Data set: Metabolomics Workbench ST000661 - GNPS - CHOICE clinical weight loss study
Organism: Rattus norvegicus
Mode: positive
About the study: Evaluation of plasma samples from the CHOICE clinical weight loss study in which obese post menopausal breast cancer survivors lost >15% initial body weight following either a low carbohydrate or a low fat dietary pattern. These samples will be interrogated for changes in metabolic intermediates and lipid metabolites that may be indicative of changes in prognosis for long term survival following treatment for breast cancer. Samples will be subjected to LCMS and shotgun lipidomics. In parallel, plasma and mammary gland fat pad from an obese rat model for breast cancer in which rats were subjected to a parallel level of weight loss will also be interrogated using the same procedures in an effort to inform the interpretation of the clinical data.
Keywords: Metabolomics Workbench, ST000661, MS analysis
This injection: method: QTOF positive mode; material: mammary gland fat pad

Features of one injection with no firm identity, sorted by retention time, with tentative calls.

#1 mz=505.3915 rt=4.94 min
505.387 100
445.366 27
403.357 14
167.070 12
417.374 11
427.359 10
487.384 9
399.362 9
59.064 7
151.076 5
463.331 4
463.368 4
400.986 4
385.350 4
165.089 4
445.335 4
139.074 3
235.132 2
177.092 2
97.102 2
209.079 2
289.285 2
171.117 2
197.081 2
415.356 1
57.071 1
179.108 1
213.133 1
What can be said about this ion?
Mass differences fit H2O to 487.384. Fragments with one fitting formula: 171.117 C13H15+, 97.102 C7H13+, 57.071 C4H9+.

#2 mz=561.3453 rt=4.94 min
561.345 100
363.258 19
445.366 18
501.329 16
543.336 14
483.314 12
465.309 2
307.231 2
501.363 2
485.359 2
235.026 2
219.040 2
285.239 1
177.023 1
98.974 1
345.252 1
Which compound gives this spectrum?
Mass differences fit H2O to 543.336. Candidate ion formulas, none certain: C30H49N4O4S+, score 0.24.

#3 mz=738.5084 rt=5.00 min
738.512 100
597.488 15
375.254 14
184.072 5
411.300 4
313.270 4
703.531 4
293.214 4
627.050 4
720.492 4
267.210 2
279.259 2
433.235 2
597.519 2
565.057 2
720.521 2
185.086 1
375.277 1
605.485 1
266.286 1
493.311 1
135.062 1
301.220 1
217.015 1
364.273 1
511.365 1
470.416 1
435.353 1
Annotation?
Mass differences fit C2H8NO4P to 597.488. Best ion formula, uncertain: C41H73NO8P+. Likely class: Glycerophospholipids.

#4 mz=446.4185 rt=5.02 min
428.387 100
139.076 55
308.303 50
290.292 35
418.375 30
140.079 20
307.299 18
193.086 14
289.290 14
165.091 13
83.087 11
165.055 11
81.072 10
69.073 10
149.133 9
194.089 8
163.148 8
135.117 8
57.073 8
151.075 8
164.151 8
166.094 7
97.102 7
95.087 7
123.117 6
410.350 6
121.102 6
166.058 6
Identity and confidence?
Fragments with one fitting formula: 163.148 C12H19+, 149.133 C11H17+, 135.117 C10H15+, 123.117 C9H15+, 121.102 C9H13+, 97.102 C7H13+.

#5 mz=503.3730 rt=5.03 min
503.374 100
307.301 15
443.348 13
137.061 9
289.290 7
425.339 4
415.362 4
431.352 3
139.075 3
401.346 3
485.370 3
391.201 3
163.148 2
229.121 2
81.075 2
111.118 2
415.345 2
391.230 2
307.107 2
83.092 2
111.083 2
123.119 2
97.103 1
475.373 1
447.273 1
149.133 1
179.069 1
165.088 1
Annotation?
Best ion formula, uncertain: C31H51O5+. A better scan would help confirm this.

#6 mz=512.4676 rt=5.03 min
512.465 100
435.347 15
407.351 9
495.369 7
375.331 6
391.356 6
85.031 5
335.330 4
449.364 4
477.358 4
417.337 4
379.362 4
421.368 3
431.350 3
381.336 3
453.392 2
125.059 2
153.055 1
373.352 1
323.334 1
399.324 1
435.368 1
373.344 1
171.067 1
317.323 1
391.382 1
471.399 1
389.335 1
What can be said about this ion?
Best ion formula, uncertain: C31H62NO4+. A better scan would help confirm this.

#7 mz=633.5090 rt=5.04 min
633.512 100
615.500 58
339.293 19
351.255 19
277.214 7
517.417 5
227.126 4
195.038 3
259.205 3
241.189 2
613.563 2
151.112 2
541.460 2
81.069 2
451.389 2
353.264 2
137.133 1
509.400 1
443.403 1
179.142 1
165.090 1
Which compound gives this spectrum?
Mass differences fit H2O to 615.500. Best ion formula, uncertain: C39H69O6+. The call may need more than this one scan.

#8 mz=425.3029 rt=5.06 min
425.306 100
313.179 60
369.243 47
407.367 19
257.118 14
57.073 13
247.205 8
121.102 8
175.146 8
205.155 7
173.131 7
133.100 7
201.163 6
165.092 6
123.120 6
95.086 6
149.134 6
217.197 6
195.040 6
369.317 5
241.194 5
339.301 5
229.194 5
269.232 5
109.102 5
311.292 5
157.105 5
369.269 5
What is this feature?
Mass differences fit C4H8 to 369.243. Best ion formula, uncertain: C28H41O3+. A better scan would help confirm this.

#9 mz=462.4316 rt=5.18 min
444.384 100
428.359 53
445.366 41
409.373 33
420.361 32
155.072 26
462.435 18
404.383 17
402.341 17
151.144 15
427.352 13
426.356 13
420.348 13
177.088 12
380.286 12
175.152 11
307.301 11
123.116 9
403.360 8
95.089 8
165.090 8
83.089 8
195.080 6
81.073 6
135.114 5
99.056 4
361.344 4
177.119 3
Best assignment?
Best ion formula, uncertain: C30H56NO2+. The call may need more than this one scan.

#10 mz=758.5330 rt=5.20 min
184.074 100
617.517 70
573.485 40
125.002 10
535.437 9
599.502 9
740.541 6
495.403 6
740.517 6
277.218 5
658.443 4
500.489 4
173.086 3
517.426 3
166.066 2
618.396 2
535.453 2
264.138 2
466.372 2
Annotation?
Mass differences fit C2H8NO4P to 617.517. Best ion formula, uncertain: C41H77NO9P+.

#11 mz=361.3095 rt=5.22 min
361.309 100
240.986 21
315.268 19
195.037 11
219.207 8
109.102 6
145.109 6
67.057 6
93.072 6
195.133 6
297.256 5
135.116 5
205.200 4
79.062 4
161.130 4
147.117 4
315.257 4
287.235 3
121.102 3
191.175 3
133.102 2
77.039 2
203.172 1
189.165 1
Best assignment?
Mass differences fit C2H6O to 315.268. Best ion formula, uncertain: C24H41O2+. This ion alone may not settle the call.

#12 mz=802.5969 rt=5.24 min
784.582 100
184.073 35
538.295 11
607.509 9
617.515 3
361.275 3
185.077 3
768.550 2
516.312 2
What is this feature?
Ion C44H85NO9P+, likely [M+H]+ of C44H84NO9P; structure open. Likely class: Glycerophospholipids.

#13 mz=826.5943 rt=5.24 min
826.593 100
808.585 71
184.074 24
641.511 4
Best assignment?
Mass differences fit H2O to 808.585. Ion C46H85NO9P+, likely [M+H]+ of C46H84NO9P; structure open. Likely class: Glycerophospholipids. A better scan would help confirm this.

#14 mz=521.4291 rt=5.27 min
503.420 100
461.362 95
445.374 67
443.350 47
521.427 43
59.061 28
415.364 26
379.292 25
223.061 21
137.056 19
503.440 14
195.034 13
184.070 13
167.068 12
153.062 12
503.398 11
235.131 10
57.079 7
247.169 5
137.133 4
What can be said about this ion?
Mass differences fit H2O to 503.420. Fragments with one fitting formula: 59.061 C2H7N2+.

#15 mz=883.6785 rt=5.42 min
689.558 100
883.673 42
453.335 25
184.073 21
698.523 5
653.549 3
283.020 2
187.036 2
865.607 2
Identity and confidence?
Composition C56H92NaO6+; not identified further. This ion alone may not settle the call.
